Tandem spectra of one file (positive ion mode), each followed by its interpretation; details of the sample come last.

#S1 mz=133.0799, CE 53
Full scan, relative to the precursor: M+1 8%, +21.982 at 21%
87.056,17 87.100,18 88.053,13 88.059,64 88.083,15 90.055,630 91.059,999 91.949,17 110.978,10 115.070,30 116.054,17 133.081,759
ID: Ion formula C4H10N3O2+; adduct and structure open. The selected precursor is its M+1 isotope peak. Retention 686 s.

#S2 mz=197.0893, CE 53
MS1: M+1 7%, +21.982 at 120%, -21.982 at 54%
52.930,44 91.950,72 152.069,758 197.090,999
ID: Tentative composition C7H14N2NaO3+. A better scan would help confirm this. Retention 686 s.
Ranked candidates for C7H14N2O3 [M+Na]+: N-Alpha-Acetyl-Ornithine, CC(=O)NC(CCCN)C(=O)O (0.09) | N-epsilon-Formyl-L-lysine, NC(CCCCNC=O)C(=O)O (0.04) | not listed (0.87)
Peaks: 197.090: C7H14N2NaO3+ precursor | 152.069: C6H11NNaO2+ (loss of CH3NO)

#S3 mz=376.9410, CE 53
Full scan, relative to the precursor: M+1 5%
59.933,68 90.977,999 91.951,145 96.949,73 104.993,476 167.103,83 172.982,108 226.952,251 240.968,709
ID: Reads as salt cluster ion (C6H3O6F6Na4+). Retention 687 s.

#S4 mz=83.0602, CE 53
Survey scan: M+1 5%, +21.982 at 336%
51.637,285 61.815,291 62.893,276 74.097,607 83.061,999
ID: Ion formula C4H7N2+; adduct and structure open. A better scan would help confirm this. Some main peaks are unassigned, so the spectrum may be mixed. Retention 689 s.

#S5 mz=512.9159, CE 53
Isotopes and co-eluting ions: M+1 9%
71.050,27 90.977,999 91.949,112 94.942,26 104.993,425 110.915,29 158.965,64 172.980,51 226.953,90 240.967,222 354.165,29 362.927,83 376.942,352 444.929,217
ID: Reads as inorganic or metal-containing ion. Retention 690 s.

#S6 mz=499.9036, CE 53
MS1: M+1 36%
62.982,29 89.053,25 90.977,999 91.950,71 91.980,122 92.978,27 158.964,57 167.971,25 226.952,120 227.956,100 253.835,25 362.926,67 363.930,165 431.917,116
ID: Reads as inorganic or metal-containing ion. Retention 690 s.

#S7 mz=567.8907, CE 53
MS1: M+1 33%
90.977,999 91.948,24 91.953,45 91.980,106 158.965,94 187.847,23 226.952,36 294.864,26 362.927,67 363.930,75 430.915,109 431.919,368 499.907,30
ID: Reads as inorganic or metal-containing ion. Retention 690 s.

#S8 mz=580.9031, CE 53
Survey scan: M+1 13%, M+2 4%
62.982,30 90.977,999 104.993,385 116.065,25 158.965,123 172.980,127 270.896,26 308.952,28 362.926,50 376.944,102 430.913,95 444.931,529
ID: Reads as inorganic or metal-containing ion. Retention 690 s.

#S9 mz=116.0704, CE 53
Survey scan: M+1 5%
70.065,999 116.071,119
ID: Ion C5H10NO2+, likely [M+H]+ of C5H9NO2; structure open. Likely class: Carboxylic acids and derivatives. A better scan would help confirm this. Retention 690 s.
Ranked candidates for C5H9NO2 [M+H]+: Proline, O=C(O)C1CCCN1 (0.31) | Allylglycine, C=CCC(N)C(=O)O (0.03) | not listed (0.66)
Peaks: 116.071: C5H10NO2+ precursor | 70.065: C4H8N+ (loss of CH2O2)

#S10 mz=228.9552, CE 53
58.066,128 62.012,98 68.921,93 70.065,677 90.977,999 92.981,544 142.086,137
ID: Reads as inorganic or metal-containing ion. Retention 690 s.

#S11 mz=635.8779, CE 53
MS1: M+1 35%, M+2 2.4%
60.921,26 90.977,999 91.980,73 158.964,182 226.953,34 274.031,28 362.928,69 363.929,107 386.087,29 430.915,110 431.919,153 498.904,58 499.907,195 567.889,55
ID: Reads as inorganic or metal-containing ion. Retention 693 s.

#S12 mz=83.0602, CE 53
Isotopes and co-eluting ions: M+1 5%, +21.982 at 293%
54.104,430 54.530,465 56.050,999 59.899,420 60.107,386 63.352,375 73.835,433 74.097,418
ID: Ion C4H7N2+, likely [M+H]+ of C4H6N2; structure open. Some main peaks are unassigned, so the spectrum may be mixed. Retention 693 s.

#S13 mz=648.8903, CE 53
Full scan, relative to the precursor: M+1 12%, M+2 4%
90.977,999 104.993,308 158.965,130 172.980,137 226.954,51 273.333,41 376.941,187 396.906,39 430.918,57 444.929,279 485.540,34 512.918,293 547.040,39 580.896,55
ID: Reads as inorganic or metal-containing ion. Retention 693 s.

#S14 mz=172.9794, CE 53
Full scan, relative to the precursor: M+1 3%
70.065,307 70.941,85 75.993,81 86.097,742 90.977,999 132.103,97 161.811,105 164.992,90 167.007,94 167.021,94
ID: Reads as salt cluster ion (C3H4O4Na3+). Retention 693 s.

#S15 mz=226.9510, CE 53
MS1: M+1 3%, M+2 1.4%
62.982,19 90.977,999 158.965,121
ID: Reads as salt cluster ion (C3HO4F3Na3+). Retention 696 s.

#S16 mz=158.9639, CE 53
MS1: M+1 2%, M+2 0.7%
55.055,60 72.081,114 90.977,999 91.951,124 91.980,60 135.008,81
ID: Reads as inorganic or metal-containing ion. Retention 696 s.

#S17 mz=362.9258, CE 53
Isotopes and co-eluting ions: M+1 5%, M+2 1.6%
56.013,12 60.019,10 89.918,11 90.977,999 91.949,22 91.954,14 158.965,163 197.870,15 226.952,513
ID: Reads as inorganic or metal-containing ion. Retention 696 s.

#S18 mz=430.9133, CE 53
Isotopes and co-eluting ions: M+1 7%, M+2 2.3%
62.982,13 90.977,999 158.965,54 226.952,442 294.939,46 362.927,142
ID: Reads as inorganic or metal-containing ion. Retention 696 s.

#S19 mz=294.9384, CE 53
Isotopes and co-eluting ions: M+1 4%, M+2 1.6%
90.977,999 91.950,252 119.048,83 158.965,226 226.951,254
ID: Reads as inorganic or metal-containing ion. Retention 696 s.

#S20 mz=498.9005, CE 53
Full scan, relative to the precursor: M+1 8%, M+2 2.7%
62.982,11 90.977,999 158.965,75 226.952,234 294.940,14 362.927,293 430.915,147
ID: Reads as inorganic or metal-containing ion. Retention 696 s.

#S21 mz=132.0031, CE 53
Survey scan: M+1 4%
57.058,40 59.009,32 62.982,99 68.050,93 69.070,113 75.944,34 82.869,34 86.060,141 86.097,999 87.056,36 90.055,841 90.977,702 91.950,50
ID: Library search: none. No confident formula. Retention 696 s.

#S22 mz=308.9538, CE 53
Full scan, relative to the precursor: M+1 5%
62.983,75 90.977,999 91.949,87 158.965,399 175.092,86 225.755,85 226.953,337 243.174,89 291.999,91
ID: Reads as inorganic or metal-containing ion. Retention 697 s.

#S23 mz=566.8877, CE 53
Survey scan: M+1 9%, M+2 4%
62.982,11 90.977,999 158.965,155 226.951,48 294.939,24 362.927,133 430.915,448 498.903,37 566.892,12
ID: Reads as inorganic or metal-containing ion. Retention 699 s.

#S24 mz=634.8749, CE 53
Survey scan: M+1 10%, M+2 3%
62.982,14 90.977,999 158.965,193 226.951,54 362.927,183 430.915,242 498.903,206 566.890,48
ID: Reads as inorganic or metal-containing ion. Retention 699 s.

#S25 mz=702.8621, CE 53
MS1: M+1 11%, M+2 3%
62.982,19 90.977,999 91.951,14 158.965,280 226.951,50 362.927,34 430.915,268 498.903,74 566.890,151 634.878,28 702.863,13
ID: Reads as salt cluster ion (C10H10O20Na11+). Retention 699 s.

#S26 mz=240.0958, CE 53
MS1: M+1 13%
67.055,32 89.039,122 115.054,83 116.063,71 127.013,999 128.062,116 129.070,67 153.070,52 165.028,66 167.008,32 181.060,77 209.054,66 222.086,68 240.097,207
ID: Ion formula C13H17ClNO+; adduct and structure open. The selected precursor is its M+2 isotope peak. Retention 699 s.

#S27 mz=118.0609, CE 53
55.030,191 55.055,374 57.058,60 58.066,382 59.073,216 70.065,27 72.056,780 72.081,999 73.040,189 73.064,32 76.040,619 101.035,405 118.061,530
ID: Ion C3H8N3O2+, likely [M+H]+ of C3H7N3O2; structure open. The spectrum may be mixed. Retention 699 s.
Peaks: 118.061: C3H8N3O2+ precursor | 101.035: C3H5N2O2+ (loss of NH3) | 76.040: C2H6NO2+ (loss of CH2N2) | 73.040: C2H5N2O+ (loss of CH3NO) | 55.030: C2H3N2+ (loss of CH5NO2)

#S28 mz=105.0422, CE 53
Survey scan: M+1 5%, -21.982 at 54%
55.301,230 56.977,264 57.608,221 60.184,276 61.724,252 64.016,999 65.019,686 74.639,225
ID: Ion formula C4H6N2Na+; adduct and structure open. This ion alone may not settle the call. Some main peaks are unassigned, so the spectrum may be mixed. Retention 702 s.

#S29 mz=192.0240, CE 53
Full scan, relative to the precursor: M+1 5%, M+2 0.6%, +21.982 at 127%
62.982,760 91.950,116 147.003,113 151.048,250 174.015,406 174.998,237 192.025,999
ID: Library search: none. No confident formula. Precursor loses NH3 to 174.998, H2O to 174.015, CH3NO to 147.003, C5H7NO3 to 62.982. Retention 702 s.

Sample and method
Organism or sample type: Rattus norvegicus
Mass spectrometer: Thermo Q Exactive Orbitrap
Preparation in this study: Serum (100 µL) extracted with cold methanol/acetone/acetonitrile (1:1:1), dried, reconstituted in methanol/acetonitrile; ZIC-HILIC LC-HRMS on Q Exactive Orbitrap, data-dependent MS2, Compound Discoverer.
Study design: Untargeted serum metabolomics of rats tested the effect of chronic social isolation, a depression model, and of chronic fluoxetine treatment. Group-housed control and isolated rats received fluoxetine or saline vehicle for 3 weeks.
Run details: treatment: fluoxetine; time: 3 weeks treatment; health: control (group housed); dose: 15 mg/kg/day; material: serum
Project: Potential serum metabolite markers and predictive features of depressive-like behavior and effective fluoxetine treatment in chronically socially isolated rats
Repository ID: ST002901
